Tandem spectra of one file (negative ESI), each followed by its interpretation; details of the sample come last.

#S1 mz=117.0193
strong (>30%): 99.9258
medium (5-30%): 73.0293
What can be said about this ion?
Ion formula C4H5O4-; adduct and structure open.

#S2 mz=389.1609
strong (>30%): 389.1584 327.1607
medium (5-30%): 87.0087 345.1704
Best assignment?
C21H25O7-; most likely C21H26O7 as [M-H]-. No structure assigned.
Peak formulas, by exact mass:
- 87.0087 C3H3O3-
- 327.1607 C20H23O4- (loss of CH2O3)
- 345.1704 C20H25O5- (loss of CO2)
- 389.1584 C21H25O7- (precursor)

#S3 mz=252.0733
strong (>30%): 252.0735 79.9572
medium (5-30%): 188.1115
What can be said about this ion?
C9H18NO3S2-; most likely C9H19NO3S2 as [M-H]-. No structure assigned.
Peak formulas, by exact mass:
- 188.1115 C9H18NOS- (loss of O2S)
- 252.0735 C9H18NO3S2- (precursor)

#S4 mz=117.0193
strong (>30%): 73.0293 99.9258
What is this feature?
Ion formula C4H5O4-; adduct and structure open.
Peak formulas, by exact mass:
- 73.0293 C3H5O2- (loss of CO2)

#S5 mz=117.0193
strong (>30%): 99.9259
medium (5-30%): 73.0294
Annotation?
Ion formula C4H5O4-; adduct and structure open.

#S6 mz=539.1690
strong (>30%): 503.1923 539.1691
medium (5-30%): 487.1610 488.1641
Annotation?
C26H32ClO10-; most likely C26H32O10 as [M+Cl]-. No structure assigned. Another ion of the same compound would help confirm this.
Peak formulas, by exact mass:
- 503.1923 C26H31O10- (loss of HCl)
- 539.1691 C26H32ClO10- (precursor)

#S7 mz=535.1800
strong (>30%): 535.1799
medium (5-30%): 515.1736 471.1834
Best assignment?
Best ion formula, uncertain: C28H25F2N4O5-.
Peak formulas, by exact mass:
- 471.1834 C27H24FN4O3- (loss of CHFO2)
- 515.1736 C28H24FN4O5- (loss of HF)
- 535.1799 C28H25F2N4O5- (precursor)

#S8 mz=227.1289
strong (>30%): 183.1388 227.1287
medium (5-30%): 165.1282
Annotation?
A weak lead: FA 12:2;O2, C12H20O4, [M-H]-.
Peak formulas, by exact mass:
- 165.1282 C11H17O- (loss of CH2O3)
- 183.1388 C11H19O2- (loss of CO2)
- 227.1287 C12H19O4- (precursor)

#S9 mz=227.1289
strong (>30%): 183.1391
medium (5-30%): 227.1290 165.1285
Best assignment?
A weak lead: FA 12:2;O2, C12H20O4, [M-H]-.
Peak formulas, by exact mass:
- 165.1285 C11H17O- (loss of CH2O3)
- 183.1391 C11H19O2- (loss of CO2)
- 227.1290 C12H19O4- (precursor)

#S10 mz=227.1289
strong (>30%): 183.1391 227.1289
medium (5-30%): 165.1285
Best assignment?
A weak lead: FA 12:2;O2, C12H20O4, [M-H]-.
Peak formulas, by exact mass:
- 165.1285 C11H17O- (loss of CH2O3)
- 183.1391 C11H19O2- (loss of CO2)
- 227.1289 C12H19O4- (precursor)

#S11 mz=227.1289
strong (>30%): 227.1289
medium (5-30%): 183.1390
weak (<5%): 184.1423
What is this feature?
A weak lead: FA 12:2;O2, C12H20O4, [M-H]-.
Peak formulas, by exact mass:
- 183.1390 C11H19O2- (loss of CO2)
- 227.1289 C12H19O4- (precursor)

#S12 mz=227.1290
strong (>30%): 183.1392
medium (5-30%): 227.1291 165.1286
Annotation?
A weak lead: FA 12:2;O2, C12H20O4, [M-H]-.
Peak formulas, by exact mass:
- 165.1286 C11H17O- (loss of CH2O3)
- 183.1392 C11H19O2- (loss of CO2)
- 227.1291 C12H19O4- (precursor)

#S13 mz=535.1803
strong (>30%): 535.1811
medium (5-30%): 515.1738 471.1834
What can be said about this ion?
Best ion formula, uncertain: C28H25F2N4O5-.
Peak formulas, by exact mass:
- 471.1834 C27H24FN4O3- (loss of CHFO2)
- 515.1738 C28H24FN4O5- (loss of HF)
- 535.1811 C28H25F2N4O5- (precursor)

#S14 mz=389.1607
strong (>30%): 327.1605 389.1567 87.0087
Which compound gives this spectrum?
C21H25O7-; most likely C21H26O7 as [M-H]-. No structure assigned.
Peak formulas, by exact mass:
- 87.0087 C3H3O3-
- 327.1605 C20H23O4- (loss of CH2O3)
- 389.1567 C21H25O7- (precursor)

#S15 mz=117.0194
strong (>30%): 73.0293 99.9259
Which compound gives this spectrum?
Ion formula C4H5O4-; adduct and structure open.
Peak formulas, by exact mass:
- 73.0293 C3H5O2- (loss of CO2)
